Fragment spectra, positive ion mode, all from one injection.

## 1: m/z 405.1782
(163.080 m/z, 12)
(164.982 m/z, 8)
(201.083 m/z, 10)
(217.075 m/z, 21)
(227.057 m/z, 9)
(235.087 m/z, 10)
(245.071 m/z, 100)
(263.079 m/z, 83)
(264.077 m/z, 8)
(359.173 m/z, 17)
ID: Ion formula probably C24H25N2O4+. A better scan would help confirm this. RT 1.5 min.
Assigned peaks: m/z 359.173 C23H23N2O2+ (loss of CH2O2); m/z 263.079 C16H11N2O2+; m/z 245.071 C16H9N2O+; m/z 235.087 C15H11N2O+; m/z 217.075 C15H9N2+

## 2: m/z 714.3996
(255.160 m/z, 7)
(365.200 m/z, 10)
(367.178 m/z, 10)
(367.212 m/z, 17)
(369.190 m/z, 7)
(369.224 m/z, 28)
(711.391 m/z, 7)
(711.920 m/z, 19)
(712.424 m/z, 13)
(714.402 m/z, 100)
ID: No formula scored well. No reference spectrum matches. RT 3.1 min.

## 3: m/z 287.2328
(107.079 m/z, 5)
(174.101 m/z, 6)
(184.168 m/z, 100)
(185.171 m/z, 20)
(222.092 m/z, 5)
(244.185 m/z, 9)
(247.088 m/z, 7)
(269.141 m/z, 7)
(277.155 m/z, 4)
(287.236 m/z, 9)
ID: Likely carboxymethyl-dimethyl-[3-(octanoylamino)propyl]azanium, CCCCCCCC(=O)NCCC[N+](C)(C)CC(=O)[O-] (C15H30N2O3, [M+H]+). A better scan would help confirm this. RT 2.9 min.
Assigned peaks: m/z 184.168 C11H22NO+ (*CCCNC(=O)CCCCCCC); m/z 107.079 C3H11N2O2+
Ranked candidates for C15H30N2O3 [M+H]+: carboxymethyl-dimethyl-[3-(octanoylamino)propyl]azanium, CCCCCCCC(=O)NCCC[N+](C)(C)CC(=O)[O-]: 0.75; other: 0.25

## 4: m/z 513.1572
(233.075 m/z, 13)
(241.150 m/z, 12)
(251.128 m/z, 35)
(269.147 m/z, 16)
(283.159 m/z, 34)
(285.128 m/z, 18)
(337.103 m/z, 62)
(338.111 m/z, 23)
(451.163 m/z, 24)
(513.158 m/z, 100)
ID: Ion formula probably C21H30NaO13+. A better scan would help confirm this. RT 2.3 min.
Assigned peaks: m/z 513.158 C21H30NaO13+ precursor; m/z 285.128 C12H22NaO6+; m/z 269.147 C16H22NaO2+; m/z 251.128 C14H19O4+; m/z 233.075 C11H14NaO4+

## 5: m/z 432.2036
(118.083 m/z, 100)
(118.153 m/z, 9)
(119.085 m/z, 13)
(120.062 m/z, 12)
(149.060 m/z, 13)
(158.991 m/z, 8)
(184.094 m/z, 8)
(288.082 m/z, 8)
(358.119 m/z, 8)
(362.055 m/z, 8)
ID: Ion formula probably C23H30NO7+. A better scan would help confirm this. RT 0.3 min.

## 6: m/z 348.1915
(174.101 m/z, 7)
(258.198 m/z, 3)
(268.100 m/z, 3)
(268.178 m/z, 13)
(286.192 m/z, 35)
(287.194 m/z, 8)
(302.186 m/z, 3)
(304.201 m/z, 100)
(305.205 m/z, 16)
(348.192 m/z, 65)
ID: Ion formula probably C18H26N3O4+. RT 2.8 min.
Assigned peaks: m/z 348.192 C18H26N3O4+ precursor; m/z 304.201 C17H26N3O2+ (loss of CO2); m/z 286.192 C17H24N3O+ (loss of CH2O3); m/z 268.178 C17H22N3+ (loss of CH4O4); m/z 174.101 C10H12N3+

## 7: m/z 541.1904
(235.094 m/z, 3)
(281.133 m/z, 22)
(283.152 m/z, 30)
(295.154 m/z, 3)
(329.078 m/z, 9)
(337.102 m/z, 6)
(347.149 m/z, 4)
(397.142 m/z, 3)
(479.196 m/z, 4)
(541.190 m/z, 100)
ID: Ion C23H34NaO13+, likely [M+Na]+ of C23H34O13; structure open. Another ion of the same compound would help confirm this. RT 2.5 min.
Assigned peaks: m/z 541.190 C23H34NaO13+ precursor; m/z 397.142 C17H26NaO9+; m/z 337.102 C20H17O5+; m/z 295.154 C16H23O5+

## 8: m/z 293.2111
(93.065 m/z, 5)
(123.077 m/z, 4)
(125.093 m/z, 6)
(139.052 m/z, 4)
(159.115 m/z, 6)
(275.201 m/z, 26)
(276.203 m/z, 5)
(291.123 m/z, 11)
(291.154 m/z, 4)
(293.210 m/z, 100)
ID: Composition C18H29O3+; not identified further. RT 2.8 min.

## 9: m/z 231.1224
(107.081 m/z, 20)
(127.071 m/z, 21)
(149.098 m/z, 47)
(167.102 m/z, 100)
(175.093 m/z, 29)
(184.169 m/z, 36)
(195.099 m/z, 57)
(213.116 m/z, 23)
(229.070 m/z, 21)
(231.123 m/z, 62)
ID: Ion formula probably C11H19O5+. Some main peaks are unassigned, so the spectrum may be mixed. RT 2.5 min.

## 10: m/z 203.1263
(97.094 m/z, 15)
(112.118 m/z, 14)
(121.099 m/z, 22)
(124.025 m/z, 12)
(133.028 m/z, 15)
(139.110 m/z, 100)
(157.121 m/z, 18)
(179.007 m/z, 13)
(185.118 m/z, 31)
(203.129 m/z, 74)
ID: Ion formula probably C10H19O4+. RT 3.0 min.
Assigned peaks: m/z 203.129 C10H19O4+ precursor; m/z 185.118 C10H17O3+ (loss of H2O); m/z 157.121 C9H17O2+ (loss of CH2O2); m/z 139.110 C9H15O+ (loss of CH2O2 + H2O); m/z 121.099 C9H13+ (loss of CH6O4)

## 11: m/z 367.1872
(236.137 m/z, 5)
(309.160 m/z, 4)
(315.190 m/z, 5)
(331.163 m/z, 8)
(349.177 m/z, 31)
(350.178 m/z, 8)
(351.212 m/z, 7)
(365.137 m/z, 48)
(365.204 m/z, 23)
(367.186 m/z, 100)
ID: Precursor loses H2O to 349.177, 2 H2O to 331.163. No formula scored well. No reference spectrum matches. RT 2.7 min.

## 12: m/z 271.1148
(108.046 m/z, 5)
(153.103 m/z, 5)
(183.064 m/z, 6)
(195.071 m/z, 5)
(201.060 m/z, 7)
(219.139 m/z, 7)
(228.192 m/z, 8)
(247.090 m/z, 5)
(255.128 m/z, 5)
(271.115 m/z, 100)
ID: Ion formula probably C11H20NaO6+. The call may need more than this one scan. RT 2.5 min.

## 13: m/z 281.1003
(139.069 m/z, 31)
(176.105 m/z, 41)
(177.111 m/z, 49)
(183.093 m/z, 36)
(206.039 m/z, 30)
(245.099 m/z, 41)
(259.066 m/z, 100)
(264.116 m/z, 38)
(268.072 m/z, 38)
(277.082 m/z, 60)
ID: No formula scored well. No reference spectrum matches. RT 2.2 min.

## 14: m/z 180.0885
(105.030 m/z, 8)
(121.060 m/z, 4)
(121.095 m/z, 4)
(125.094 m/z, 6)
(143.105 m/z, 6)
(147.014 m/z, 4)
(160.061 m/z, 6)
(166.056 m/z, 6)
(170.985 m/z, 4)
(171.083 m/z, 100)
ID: Ion formula probably C6H14NO5+. May be an in-source fragment. Some main peaks are unassigned, so the spectrum may be mixed. RT 1.6 min.

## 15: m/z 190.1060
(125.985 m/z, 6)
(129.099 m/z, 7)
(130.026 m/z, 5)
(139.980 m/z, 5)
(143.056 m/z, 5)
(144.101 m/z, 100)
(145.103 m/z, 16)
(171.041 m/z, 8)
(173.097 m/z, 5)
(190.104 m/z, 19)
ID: Composition C8H16NO4+; not identified further. A better scan would help confirm this. RT 2.2 min.
Assigned peaks: m/z 144.101 C7H14NO2+ (loss of CH2O2)

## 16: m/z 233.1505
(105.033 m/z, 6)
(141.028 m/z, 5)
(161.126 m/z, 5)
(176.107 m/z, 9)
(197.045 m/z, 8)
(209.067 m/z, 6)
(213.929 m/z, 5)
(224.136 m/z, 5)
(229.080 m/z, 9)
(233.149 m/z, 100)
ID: Composition C13H22NaO2+; not identified further. Another ion of the same compound would help confirm this. RT 3.1 min.

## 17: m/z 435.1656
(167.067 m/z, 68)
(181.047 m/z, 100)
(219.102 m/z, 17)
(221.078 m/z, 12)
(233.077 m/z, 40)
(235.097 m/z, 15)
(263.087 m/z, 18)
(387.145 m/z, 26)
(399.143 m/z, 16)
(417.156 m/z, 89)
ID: Tentatively Ciwujiatone, COc1cc(C(=O)C2COC(c3cc(OC)c(O)c(OC)c3)C2CO)cc(OC)c1O (C22H26O9, [M+H]+). RT 2.6 min.
Assigned peaks: m/z 417.156 C22H25O8+ (loss of H2O); m/z 399.143 C22H23O7+ (loss of 2 H2O); m/z 387.145 C21H23O7+ (loss of CH4O2); m/z 235.097 C13H15O4+; m/z 221.078 C12H13O4+; m/z 219.102 C13H15O3+; m/z 181.047 C9H9O4+
Ranked candidates for C22H26O9 [M+H]+: Ciwujiatone, COc1cc(C(=O)C2COC(c3cc(OC)c(O)c(OC)c3)C2CO)cc(OC)c1O: 0.57; other: 0.43

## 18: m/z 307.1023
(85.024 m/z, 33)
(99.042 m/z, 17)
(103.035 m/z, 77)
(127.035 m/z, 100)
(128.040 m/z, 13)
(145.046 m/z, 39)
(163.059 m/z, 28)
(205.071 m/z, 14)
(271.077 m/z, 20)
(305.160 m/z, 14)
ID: Ion formula probably C12H19O9+. A better scan would help confirm this. Some main peaks are unassigned, so the spectrum may be mixed. RT 2.0 min.

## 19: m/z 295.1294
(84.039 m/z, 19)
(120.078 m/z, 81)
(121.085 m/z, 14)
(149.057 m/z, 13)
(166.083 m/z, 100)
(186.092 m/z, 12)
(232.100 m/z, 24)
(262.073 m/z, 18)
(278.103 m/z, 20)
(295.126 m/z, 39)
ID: Tentatively Glutamylphenylalanine, NC(CCC(=O)NC(Cc1ccccc1)C(=O)O)C(=O)O (C14H18N2O5, [M+H]+). Class: Carboxylic acids and derivatives. RT 2.1 min.
Assigned peaks: m/z 295.126 C14H19N2O5+ precursor; m/z 278.103 C14H16NO5+ (loss of NH3); m/z 186.092 C12H12NO+; m/z 149.057 C9H9O2+; m/z 121.085 C5H13O3+
Ranked candidates for C14H18N2O5 [M+H]+: Glutamylphenylalanine, NC(CCC(=O)NC(Cc1ccccc1)C(=O)O)C(=O)O: 0.61; other: 0.39

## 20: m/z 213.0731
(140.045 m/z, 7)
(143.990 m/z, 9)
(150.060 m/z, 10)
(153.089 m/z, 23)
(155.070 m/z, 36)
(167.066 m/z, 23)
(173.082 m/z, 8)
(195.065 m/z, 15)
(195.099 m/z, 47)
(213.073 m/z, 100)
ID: Precursor loses CH2O2 to 167.066. No formula scored well. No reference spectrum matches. RT 2.2 min.

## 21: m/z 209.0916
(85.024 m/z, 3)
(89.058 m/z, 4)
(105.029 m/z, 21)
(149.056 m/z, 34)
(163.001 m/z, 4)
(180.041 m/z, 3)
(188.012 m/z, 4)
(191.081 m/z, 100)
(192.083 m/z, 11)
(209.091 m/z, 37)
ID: Ion formula probably C10H13N2O3+. RT 0.7 min.
Assigned peaks: m/z 209.091 C10H13N2O3+ precursor; m/z 191.081 C10H11N2O2+ (loss of H2O); m/z 105.029 C2H5N2O3+

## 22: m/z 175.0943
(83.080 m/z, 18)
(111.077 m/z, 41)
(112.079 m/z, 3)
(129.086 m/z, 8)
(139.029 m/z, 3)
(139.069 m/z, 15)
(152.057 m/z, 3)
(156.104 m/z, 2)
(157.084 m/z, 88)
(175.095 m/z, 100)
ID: Ion C8H15O4+, likely [M+H]+ of C8H14O4; structure open. A better scan would help confirm this. RT 2.5 min.
Assigned peaks: m/z 175.095 C8H15O4+ precursor; m/z 157.084 C8H13O3+ (loss of H2O)
Ranked candidates for C8H14O4 [M+H]+: Suberic acid, O=C(O)CCCCCCC(=O)O: 0.25; other: 0.75

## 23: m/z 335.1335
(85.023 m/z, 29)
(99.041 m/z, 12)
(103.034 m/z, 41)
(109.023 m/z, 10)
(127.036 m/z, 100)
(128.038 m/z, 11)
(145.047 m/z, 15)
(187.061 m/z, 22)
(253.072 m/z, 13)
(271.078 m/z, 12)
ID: Composition C14H23O9+; not identified further. A better scan would help confirm this. Some main peaks are unassigned, so the spectrum may be mixed. RT 2.0 min.

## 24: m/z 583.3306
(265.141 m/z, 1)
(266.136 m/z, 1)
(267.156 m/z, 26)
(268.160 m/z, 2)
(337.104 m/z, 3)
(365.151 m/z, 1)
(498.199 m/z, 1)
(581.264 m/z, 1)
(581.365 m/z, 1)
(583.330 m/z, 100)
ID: Ion C25H52NaO13+, likely [M+Na]+ of C25H52O13; structure open. Another ion of the same compound would help confirm this. RT 2.8 min.

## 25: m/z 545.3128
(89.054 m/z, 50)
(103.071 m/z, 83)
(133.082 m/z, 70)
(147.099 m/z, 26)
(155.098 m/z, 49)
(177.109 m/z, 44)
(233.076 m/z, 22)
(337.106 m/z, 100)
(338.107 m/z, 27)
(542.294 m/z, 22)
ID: No formula scored well. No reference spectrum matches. RT 3.1 min.

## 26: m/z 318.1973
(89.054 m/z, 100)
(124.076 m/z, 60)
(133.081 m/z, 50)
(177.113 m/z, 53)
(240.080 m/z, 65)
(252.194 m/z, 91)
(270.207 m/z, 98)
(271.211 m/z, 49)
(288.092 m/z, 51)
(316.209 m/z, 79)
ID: No formula scored well. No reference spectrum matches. RT 2.7 min.

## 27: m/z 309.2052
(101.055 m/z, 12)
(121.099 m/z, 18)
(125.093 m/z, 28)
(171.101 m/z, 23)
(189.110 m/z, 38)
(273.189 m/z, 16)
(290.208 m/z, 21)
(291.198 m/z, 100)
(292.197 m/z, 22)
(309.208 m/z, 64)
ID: Ion formula probably C18H29O4+. A better scan would help confirm this. RT 3.1 min.

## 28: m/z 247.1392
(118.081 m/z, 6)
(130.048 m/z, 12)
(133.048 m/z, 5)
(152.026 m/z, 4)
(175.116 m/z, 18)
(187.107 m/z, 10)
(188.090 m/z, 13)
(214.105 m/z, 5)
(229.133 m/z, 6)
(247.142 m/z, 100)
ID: Ion C9H19N4O4+, likely [M+H]+ of C9H18N4O4; structure open. A better scan would help confirm this. RT 0.3 min.
Assigned peaks: m/z 247.142 C9H19N4O4+ precursor; m/z 188.090 C8H14NO4+ (loss of CH5N3); m/z 187.107 C8H15N2O3+ (loss of CH4N2O); m/z 133.048 C5H9O4+
Ranked candidates for C9H18N4O4 [M+H]+: CC(O)C(=O)NC(CCCNC(=N)N)C(=O)O (in silico): 0.15; other: 0.85

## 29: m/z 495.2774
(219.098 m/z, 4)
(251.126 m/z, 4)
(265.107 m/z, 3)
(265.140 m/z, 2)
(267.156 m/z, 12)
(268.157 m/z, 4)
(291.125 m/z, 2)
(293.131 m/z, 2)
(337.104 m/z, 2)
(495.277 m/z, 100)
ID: Ion C21H44NaO11+, likely [M+Na]+ of C21H44O11; structure open. Another ion of the same compound would help confirm this. RT 2.7 min.
Assigned peaks: m/z 495.277 C21H44NaO11+ precursor; m/z 265.107 C14H17O5+

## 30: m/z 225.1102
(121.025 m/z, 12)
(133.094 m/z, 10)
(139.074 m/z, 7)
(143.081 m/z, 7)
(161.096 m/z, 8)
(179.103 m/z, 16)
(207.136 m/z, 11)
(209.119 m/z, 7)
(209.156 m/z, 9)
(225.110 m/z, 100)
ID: Composition C10H18NaO4+; not identified further. Another ion of the same compound would help confirm this. RT 3.0 min.

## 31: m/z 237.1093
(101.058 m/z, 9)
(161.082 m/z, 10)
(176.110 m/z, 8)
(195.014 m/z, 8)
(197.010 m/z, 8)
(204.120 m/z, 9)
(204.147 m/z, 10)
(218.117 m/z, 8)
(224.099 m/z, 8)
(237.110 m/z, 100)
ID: Ion formula probably C13H17O4+. The call may need more than this one scan. RT 3.2 min.

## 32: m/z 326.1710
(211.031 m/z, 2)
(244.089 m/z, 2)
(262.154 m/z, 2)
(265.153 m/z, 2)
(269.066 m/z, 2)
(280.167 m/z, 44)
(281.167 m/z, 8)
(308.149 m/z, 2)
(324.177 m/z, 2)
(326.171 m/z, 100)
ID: Ion C15H24N3O5+, likely [M+H]+ of C15H23N3O5; structure open. A better scan would help confirm this. RT 2.2 min.
Assigned peaks: m/z 326.171 C15H24N3O5+ precursor; m/z 280.167 C14H22N3O3+ (loss of CH2O2); m/z 265.153 C14H21N2O3+ (loss of CH3NO2)
Ranked candidates for C15H23N3O5 [M+H]+: O=C(O)CCCCCCCC(=O)NC(Cc1cnc[nH]1)C(=O)O (in silico): 0.14; other: 0.86

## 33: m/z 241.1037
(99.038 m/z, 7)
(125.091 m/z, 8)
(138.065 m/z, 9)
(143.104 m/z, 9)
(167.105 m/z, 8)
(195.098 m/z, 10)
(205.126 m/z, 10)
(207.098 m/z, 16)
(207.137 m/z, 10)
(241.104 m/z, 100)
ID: Ion formula probably C10H18NaO5+. Another ion of the same compound would help confirm this. RT 2.6 min.

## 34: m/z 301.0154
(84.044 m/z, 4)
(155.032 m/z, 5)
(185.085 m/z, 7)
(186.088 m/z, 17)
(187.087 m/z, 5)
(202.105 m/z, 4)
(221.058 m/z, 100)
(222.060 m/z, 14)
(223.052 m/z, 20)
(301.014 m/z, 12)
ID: Precursor loses SO3 to 221.058. Formula candidates: C10H10ClN4O3S+ (score 0.13, explains 56%). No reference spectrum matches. RT 0.9 min.

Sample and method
Source: Homo sapiens
Acquired on: maXis
Clinical group: healthy
Material: skin
Project: DrugMetabolism
